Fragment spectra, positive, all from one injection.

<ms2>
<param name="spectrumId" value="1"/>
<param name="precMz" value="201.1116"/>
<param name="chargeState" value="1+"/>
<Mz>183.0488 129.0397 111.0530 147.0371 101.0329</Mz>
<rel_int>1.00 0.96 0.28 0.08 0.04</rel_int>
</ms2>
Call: Ion formula probably C10H17O4+. This scan alone may not settle the call. Much of the strong signal is not assigned to this ion. Eluted at 366 s.

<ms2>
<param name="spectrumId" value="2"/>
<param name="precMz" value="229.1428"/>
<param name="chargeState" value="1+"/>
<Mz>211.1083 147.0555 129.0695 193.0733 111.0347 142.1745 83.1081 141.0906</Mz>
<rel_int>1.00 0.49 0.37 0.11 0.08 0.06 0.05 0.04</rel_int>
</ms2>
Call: Ion formula probably C12H21O4+. This scan alone may not settle the call. Much of the strong signal is not assigned to this ion. Eluted at 367 s.

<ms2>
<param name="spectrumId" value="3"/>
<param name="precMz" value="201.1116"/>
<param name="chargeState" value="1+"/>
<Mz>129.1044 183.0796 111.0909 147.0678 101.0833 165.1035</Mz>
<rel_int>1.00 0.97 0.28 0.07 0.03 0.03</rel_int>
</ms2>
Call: Ion formula probably C10H17O4+. This scan alone may not settle the call. Much of the strong signal is not assigned to this ion. Eluted at 368 s.

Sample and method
Acquired on: LTQ Orbitrap Velos (Thermo Scientific)
Study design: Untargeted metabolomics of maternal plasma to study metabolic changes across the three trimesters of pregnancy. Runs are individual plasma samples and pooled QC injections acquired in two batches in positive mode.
Sample: run type: pooled QC
Study: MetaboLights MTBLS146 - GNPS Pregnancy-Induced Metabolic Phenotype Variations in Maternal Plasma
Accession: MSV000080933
